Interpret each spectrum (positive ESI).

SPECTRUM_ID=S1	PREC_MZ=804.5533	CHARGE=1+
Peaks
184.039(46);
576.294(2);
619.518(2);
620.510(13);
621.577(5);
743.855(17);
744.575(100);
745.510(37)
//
Ion formula probably C46H79NO8P+. This scan alone may not settle the call. Elutes at 16.8 min.

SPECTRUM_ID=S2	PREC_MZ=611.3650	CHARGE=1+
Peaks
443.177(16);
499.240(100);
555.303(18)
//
Ion formula probably C40H52O3P+. Confidence 0.66. Elutes at 16.5 min.
Structure candidates for C40H51O3P [M+H]+, most likely first: CC(C)(C)c1ccc(OP(Oc2ccc(-c3ccccc3)cc2)Oc2ccc(C(C)(C)C)cc2C(C)(C)C)c(C(C)(C)C)c1 (in silico) 10%; something else 90%
Fragment ions: 443.177 C28H28O3P+ (C12H24 lost); 499.240 C32H36O3P+ (C8H16 lost); 555.303 C36H44O3P+ (C4H8 lost)

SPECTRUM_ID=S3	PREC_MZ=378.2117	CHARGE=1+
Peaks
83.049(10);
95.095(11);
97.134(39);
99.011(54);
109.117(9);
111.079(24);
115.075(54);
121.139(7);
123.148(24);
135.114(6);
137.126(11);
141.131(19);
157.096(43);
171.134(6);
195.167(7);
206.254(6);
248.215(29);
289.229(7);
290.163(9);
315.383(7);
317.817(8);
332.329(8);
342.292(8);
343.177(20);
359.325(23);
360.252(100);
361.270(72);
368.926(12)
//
Ion formula probably C17H32NO8+. This scan alone may not settle the call. Elutes at 16.4 min.

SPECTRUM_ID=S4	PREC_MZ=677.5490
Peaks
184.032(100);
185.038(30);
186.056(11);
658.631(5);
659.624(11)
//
Ion formula probably C37H76N2O6P+. What was isolated is the M+2 isotope of that ion. Confidence 0.75. Elutes at 16.0 min.

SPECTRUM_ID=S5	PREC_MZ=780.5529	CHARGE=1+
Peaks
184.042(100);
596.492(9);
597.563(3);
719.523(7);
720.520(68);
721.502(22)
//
The ion is C44H79NO8P+. This scan alone may not settle the call. Elutes at 17.2 min.

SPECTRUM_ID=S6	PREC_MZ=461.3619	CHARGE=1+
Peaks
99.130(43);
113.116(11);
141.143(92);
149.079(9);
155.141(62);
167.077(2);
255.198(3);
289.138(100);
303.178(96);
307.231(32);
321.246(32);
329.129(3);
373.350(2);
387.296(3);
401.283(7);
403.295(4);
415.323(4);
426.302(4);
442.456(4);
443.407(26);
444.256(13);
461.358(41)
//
Ion formula probably C29H49O4+. This scan alone may not settle the call. Much of the strong signal is not assigned to this ion. Elutes at 16.7 min.

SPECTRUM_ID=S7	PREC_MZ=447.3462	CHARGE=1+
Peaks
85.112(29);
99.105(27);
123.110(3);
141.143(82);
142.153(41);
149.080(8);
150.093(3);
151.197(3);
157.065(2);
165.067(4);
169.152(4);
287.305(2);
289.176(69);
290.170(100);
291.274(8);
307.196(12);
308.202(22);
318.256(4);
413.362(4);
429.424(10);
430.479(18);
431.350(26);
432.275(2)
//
Ion formula probably C28H47O4+. Much of the strong signal is not assigned to this ion. Elutes at 16.0 min.

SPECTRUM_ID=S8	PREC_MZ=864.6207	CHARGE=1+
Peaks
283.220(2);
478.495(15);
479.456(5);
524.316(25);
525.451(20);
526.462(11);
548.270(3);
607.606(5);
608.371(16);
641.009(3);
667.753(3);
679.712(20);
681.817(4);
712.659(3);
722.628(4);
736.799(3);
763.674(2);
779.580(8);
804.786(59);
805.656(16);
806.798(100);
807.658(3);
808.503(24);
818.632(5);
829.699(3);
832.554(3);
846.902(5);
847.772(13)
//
Ion formula probably C46H90NO11S+. This scan alone may not settle the call. Much of the strong signal is not assigned to this ion. Elutes at 17.4 min.

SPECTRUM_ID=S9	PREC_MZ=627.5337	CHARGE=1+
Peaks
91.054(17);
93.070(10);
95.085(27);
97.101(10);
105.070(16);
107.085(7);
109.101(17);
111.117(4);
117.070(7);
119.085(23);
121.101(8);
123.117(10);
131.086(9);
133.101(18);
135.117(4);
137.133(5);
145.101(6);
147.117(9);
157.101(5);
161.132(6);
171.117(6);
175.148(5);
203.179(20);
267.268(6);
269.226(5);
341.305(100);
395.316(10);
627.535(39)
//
Ion formula probably C41H71O4+. Elutes at 17.0 min.
Fragment ions: 91.054 C7H7+; 93.070 C7H9+; 95.085 C7H11+; 97.101 C7H13+; 105.070 C8H9+; 107.085 C8H11+; 109.101 C8H13+; 111.117 C8H15+; 117.070 C9H9+; 119.085 C9H11+; 121.101 C9H13+; 123.117 C9H15+; 131.086 C10H11+; 133.101 C10H13+; 135.117 C10H15+; 137.133 C10H17+; 145.101 C11H13+; 147.117 C11H15+; 157.101 C12H13+; 161.132 C12H17+; 171.117 C13H15+; 175.148 C13H19+; 203.179 C15H23+; 267.268 C18H35O+; 269.226 C20H29+; 341.305 C21H41O3+; 395.316 C24H43O4+; 627.535 precursor

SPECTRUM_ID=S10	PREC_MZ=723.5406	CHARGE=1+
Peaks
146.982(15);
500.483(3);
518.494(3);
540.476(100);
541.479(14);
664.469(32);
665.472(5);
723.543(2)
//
Tentatively the lipid SM 34:2;O2 (C39H77N2O6P, [M+Na]+). Confidence 0.53. Elutes at 16.3 min.
Fragment ions: 146.982 C2H5NaO4P+; 664.469 C36H68NNaO6P+ (C3H9N lost); 723.543 precursor

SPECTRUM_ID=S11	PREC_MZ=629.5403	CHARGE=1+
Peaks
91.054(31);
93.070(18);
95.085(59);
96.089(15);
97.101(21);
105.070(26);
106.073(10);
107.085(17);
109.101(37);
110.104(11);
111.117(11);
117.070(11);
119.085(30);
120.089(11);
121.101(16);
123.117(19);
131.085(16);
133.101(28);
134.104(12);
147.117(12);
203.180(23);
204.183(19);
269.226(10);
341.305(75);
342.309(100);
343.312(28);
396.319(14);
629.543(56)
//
Ion formula probably C41H71O4+. What was isolated is the M+2 isotope of that ion. Confidence 0.84. Elutes at 17.1 min.

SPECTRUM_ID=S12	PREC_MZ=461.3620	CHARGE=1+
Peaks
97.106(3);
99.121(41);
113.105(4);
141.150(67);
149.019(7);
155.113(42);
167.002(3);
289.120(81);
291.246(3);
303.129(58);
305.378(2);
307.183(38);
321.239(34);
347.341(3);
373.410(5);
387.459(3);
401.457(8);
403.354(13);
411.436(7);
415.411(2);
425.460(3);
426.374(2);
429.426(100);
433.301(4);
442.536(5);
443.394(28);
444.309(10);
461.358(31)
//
Ion formula probably C29H49O4+. This scan alone may not settle the call. Much of the strong signal is not assigned to this ion. Elutes at 16.2 min.

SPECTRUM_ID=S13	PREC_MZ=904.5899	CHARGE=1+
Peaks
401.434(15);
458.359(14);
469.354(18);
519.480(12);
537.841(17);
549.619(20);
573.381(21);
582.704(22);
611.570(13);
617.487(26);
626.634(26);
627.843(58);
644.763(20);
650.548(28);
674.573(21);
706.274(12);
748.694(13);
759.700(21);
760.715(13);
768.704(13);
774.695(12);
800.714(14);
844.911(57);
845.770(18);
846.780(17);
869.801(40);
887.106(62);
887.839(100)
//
Ion formula probably C47H87NO13P+. Much of the strong signal is not assigned to this ion. Elutes at 17.1 min.

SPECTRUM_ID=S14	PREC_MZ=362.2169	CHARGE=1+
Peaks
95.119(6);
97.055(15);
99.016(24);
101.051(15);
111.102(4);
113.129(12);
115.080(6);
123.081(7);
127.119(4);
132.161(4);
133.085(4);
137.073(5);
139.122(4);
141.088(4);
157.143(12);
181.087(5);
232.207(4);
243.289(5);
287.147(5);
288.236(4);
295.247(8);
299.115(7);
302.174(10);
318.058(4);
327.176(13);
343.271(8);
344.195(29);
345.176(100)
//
The ion is C17H32NO7+. This scan alone may not settle the call. Elutes at 16.2 min.

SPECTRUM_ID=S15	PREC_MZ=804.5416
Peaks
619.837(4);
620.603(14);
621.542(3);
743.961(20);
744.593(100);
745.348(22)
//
The ion is C44H78NNaO8P+. What was isolated is the M+2 isotope of that ion. Elutes at 17.5 min.

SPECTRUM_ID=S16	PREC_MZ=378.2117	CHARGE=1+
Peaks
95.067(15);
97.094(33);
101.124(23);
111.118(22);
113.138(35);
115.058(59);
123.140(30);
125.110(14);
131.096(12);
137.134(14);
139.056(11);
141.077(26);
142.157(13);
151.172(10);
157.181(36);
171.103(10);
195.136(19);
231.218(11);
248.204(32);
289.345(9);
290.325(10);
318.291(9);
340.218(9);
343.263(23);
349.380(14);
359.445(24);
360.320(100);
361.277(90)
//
Ion formula probably C17H32NO8+. This scan alone may not settle the call. Elutes at 16.0 min.

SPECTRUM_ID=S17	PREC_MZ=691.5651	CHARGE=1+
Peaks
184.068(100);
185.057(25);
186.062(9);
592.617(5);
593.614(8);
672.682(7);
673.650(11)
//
Likely inorganic or metal-containing ion. This scan alone may not settle the call. Confidence 0.74. Elutes at 17.2 min.

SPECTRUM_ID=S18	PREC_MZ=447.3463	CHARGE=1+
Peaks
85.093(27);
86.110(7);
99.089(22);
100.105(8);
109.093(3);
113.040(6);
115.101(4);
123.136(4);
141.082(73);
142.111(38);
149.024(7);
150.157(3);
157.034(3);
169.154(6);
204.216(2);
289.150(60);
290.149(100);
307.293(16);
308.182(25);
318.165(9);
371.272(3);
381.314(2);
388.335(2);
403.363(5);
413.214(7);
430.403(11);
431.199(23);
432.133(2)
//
Ion formula probably C28H47O4+. This scan alone may not settle the call. Much of the strong signal is not assigned to this ion. Elutes at 16.8 min.

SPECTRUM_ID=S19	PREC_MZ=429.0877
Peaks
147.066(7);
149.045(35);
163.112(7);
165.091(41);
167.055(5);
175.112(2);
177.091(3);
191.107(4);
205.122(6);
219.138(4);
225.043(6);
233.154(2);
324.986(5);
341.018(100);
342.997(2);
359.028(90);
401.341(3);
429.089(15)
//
Likely siloxane background ion. Confidence 0.95. Elutes at 16.5 min.

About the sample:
Organism or sample type: Homo sapiens
Instrument: LTQ Velos ETD
Study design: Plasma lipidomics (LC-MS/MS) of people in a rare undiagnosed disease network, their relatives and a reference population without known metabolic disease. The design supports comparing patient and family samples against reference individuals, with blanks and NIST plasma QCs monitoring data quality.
Method: LC-MS/MS lipidomics positive mode
Material: blood plasma
Clinical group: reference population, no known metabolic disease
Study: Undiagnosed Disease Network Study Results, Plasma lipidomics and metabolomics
